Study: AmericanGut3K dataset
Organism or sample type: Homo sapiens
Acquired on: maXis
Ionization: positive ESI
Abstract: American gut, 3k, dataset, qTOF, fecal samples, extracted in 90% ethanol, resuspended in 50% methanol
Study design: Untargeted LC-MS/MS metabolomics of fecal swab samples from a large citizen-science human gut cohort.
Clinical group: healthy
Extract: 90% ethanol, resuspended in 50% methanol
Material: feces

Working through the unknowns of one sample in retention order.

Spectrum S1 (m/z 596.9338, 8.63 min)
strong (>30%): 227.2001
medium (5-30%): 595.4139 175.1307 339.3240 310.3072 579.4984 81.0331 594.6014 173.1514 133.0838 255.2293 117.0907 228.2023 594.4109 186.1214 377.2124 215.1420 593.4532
Fragments with one fitting formula: 117.0907 C6H13O2+. No confident formula. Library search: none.

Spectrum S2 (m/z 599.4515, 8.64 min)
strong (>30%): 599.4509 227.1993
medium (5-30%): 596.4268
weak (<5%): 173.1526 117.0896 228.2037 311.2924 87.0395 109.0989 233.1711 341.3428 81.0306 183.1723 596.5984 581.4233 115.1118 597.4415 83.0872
Ion formula probably C32H64NaO8+. A better scan would help confirm this.

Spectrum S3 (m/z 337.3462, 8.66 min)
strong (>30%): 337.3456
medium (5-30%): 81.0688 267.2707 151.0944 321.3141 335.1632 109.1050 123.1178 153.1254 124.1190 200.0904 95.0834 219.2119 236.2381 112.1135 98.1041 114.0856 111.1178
Ion formula probably C23H45O+. A better scan would help confirm this.

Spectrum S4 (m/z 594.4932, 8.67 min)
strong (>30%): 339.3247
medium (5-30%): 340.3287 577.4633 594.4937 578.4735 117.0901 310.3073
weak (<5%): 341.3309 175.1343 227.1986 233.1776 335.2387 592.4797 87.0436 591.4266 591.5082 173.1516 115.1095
Neutral losses: NH3 to 577.4633. C32H68NO8+; most likely C32H64O8 as [M+NH4]+. No structure assigned. Some main peaks are unassigned, so the spectrum may be mixed.

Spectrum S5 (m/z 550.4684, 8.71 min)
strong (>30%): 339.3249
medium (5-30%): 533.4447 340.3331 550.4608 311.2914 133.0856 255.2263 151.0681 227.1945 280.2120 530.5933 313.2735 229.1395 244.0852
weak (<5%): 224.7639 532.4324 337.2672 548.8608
Ion formula probably C30H64NO7+. A better scan would help confirm this. Some main peaks are unassigned, so the spectrum may be mixed.

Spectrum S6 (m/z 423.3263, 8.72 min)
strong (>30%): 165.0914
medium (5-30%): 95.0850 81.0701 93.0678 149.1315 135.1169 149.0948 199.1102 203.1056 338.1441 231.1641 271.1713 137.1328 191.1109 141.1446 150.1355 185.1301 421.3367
Ion formula probably C29H43O2+.

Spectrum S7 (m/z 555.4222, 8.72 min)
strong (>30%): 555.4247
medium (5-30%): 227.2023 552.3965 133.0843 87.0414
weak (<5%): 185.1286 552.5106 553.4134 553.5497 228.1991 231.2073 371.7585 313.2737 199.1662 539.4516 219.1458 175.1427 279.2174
Composition C30H60NaO7+; not identified further. A better scan would help confirm this.

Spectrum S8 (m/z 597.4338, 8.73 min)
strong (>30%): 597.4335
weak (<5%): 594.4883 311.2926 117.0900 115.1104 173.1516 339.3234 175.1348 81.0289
Ion formula probably C32H62NaO8+. This ion alone may not settle the call.

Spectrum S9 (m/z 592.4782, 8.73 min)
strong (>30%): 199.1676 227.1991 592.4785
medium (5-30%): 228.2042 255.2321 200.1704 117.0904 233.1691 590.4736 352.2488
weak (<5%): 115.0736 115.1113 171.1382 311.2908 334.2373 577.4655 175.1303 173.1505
Ion formula probably C32H66NO8+. This ion alone may not settle the call.

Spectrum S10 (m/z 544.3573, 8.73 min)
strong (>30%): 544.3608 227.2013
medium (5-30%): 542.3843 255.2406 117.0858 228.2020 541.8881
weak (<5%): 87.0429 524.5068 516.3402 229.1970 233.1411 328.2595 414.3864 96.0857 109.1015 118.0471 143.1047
Fragments with one fitting formula: 109.1015 C8H13+, 87.0429 C4H7O2+. No confident formula. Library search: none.

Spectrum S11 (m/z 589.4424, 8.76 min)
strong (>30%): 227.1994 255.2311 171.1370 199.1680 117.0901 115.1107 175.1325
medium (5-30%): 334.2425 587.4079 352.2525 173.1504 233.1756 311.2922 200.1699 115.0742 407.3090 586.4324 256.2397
Ion formula probably C36H61O6+. A better scan would help confirm this.

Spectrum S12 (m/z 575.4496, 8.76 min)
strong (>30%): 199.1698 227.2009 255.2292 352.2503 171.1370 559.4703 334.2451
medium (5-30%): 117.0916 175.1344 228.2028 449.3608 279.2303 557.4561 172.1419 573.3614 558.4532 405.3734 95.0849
Composition C32H63O8+; not identified further. A better scan would help confirm this.

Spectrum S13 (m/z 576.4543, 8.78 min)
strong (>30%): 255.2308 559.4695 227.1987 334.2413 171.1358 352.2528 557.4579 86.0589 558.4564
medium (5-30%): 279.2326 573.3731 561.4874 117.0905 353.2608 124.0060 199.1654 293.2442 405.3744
Fragments with one fitting formula: 86.0589 C4H8NO+. No confident formula. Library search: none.

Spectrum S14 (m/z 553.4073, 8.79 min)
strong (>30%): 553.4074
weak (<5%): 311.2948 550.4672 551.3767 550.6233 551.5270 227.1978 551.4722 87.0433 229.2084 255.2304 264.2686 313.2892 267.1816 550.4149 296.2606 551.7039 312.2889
Composition C30H58NaO7+; not identified further. This ion alone may not settle the call.

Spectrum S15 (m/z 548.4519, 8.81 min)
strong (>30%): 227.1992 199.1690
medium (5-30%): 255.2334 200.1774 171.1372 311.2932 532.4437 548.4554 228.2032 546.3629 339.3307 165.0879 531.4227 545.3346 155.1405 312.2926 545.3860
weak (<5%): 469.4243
[M+NH4]+ of C30H58O7; a weak lead is CCCCCCCCCCCC(=O)OCCOCCOCCOCCOC(=O)CCCCCCCCC or something close to it.
Chance of each structure for C30H58O7 [M+NH4]+: 52% CCCCCCCCCCCC(=O)OCCOCCOCCOCCOC(=O)CCCCCCCCC; 48% other

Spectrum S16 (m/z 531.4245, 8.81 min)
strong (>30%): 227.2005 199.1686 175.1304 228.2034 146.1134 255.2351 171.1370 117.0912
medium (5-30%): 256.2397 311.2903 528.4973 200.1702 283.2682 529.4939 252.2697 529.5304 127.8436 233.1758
Ion formula probably C30H59O7+. Some main peaks are unassigned, so the spectrum may be mixed.

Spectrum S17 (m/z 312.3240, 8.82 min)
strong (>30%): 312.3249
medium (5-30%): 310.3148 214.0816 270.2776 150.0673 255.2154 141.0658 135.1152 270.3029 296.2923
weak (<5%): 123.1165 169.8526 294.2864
Ion formula probably C20H42NO+. A better scan would help confirm this.

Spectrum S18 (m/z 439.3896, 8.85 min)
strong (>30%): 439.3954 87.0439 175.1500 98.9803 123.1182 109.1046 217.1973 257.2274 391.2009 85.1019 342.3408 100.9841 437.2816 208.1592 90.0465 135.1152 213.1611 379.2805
Fragments with one fitting formula: 87.0439 C4H7O2+. No confident formula. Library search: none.

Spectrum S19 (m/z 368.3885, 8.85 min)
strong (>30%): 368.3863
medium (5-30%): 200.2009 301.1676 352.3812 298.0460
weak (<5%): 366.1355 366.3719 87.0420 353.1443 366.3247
Ion formula probably C24H50NO+.

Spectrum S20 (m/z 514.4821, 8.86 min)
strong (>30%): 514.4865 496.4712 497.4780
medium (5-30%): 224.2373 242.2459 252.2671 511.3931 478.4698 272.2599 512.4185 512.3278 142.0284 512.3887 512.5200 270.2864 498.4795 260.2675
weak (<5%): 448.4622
Neutral losses: H2O to 496.4712. Candidate ion formulas, none certain: C31H64NO4+, score 0.94. Top candidate: [M+H]+ of C31H63NO4. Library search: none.

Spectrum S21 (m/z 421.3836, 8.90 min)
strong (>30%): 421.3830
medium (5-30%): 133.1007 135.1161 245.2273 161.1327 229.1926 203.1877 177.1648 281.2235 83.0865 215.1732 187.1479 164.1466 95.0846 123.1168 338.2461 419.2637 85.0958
Ion formula probably C31H49+. A better scan would help confirm this.

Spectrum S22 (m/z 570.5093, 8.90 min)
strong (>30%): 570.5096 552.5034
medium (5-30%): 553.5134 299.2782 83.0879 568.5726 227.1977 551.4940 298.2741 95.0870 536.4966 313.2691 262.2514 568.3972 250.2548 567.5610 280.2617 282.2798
Composition C34H68NO5+; not identified further. A better scan would help confirm this.

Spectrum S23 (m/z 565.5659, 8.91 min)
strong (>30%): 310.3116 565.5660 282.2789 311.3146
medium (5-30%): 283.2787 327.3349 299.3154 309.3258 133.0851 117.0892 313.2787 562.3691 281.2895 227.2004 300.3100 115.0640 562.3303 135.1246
Composition C36H73N2O2+; not identified further. A better scan would help confirm this.

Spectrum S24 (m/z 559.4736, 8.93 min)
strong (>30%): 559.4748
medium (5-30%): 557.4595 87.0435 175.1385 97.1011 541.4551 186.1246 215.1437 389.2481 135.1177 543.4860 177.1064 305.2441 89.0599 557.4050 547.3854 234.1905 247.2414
Fragments with one fitting formula: 97.1011 C7H13+, 89.0599 C4H9O2+, 87.0435 C4H7O2+. Often a marker: 89.0599 (polyethylene glycol unit); isomers are possible. No confident formula. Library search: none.

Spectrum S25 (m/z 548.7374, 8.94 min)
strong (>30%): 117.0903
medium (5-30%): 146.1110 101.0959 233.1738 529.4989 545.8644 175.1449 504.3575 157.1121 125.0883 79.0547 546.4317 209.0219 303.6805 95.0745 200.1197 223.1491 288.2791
Fragments with one fitting formula: 101.0959 C6H13O+, 79.0547 C6H7+. No confident formula. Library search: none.
